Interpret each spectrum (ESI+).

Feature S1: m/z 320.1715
strong (>30%): 233.1284 [C13H17N2O2+] 261.1230 [C14H17N2O3+] 320.1713 [precursor]
medium (5-30%): 70.0654 [C4H8N+] 85.0396 [C3H5N2O+] 98.0600 [C5H8NO+] 107.0491 [C7H7O+] 134.0599 [C8H8NO+] 136.0757 [C8H10NO+] 155.0816 [C7H11N2O2+] 216.1019 [C13H14NO2+] 303.1444 [C15H19N4O3+]
weak (<5%): 86.0601 100.0758 112.0869 127.0868 146.0599 187.1080 188.1072 [C12H14NO+] 232.1442 260.1388 [C14H18N3O2+]
Result: [M+H]+ of C15H21N5O3; a weak lead is N=C(N)NCCCC1NC(=O)C(Cc2ccc(O)cc2)NC1=O or something close to it. Estimated probability 0.50. Observed at 2.8 min.
Chance of each structure for C15H21N5O3 [M+H]+: 0.50 N=C(N)NCCCC1NC(=O)C(Cc2ccc(O)cc2)NC1=O; 0.50 other

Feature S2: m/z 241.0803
strong (>30%): 84.0445 [C4H6NO+] 130.0499 [C5H8NO3+] 170.0424 [C5H9NNaO4+] 241.0802 [precursor]
medium (5-30%): 223.0696 [C8H12N2NaO4+]
weak (<5%): 102.0550 [C4H8NO2+] 112.0368 128.0316 [C3H7NNaO3+] 152.0322 155.0812 167.0818 195.0764
Result: C8H14N2NaO5+; most likely C8H14N2O5 as [M+Na]+. No structure assigned. This ion alone may not settle the call. Estimated probability 0.71. Observed at 3.0 min.

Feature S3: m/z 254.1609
strong (>30%): 195.1127 [C10H15N2O2+] 254.1609 [precursor]
medium (5-30%): 70.0654 [C4H8N+] 98.0601 [C5H8NO+] 125.0709 [C6H9N2O+] 167.1179 [C9H15N2O+] 194.1288 [C10H16N3O+]
weak (<5%): 237.1344
Result: [M+H]+ of C11H19N5O2; a weak lead is Verpacamide A, NC(N)=NCCCC1NC(=O)C2CCCN2C1=O or something close to it. Class: Carboxylic acids and derivatives. Estimated probability 0.60. Observed at 2.8 min.
Chance of each structure for C11H19N5O2 [M+H]+: 0.60 Verpacamide A, NC(N)=NCCCC1NC(=O)C2CCCN2C1=O; 0.40 other

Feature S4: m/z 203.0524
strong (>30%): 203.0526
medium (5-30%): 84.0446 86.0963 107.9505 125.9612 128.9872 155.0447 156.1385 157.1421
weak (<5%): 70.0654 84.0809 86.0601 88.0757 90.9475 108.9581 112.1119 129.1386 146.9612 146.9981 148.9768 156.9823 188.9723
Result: By mass alone: 155.0447 C6H7N2O3+, 84.0446 C4H6NO+. Often a marker: 84.0446 (glutamate or glutamine fragment); isomers are possible. No formula scored well. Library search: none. Observed at 3.1 min.

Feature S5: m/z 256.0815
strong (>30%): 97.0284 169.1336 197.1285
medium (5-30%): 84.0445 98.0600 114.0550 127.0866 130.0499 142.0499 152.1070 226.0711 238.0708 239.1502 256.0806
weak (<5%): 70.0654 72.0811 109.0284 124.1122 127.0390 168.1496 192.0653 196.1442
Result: Ion formula probably C11H14NO6+. Observed at 3.0 min.

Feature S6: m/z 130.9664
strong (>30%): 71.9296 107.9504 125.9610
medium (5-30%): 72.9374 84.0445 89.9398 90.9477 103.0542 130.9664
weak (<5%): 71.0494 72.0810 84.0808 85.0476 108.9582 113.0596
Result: Likely inorganic or metal-containing ion. Estimated probability 0.80. Observed at 2.9 min.

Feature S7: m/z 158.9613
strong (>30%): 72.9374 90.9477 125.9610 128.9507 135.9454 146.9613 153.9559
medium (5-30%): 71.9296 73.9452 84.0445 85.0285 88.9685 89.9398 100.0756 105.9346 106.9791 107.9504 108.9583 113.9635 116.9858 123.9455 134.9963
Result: Likely inorganic or metal-containing ion. Estimated probability 0.80. Observed at 2.9 min.

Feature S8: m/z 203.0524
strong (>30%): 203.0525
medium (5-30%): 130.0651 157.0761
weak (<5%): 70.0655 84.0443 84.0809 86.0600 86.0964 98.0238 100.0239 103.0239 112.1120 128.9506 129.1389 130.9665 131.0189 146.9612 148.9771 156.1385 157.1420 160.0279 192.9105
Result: By mass alone: 157.0761 C10H9N2+, 130.0651 C9H8N+, 98.0238 C4H4NO2+, 84.0443 C4H6NO+. Often a marker: 130.0651 (indole methylene); isomers are possible. No formula scored well. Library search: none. Observed at 2.8 min.

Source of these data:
Organism: Ampelomyces
Mass spectrometer: Q Exactive
Preparation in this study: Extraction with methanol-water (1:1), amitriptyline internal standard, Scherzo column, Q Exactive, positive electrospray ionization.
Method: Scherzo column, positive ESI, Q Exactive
Material: fungal Filtrate
Extract: methanol-water (1:1)
Data set: Tomato Endophyte Positive Mode
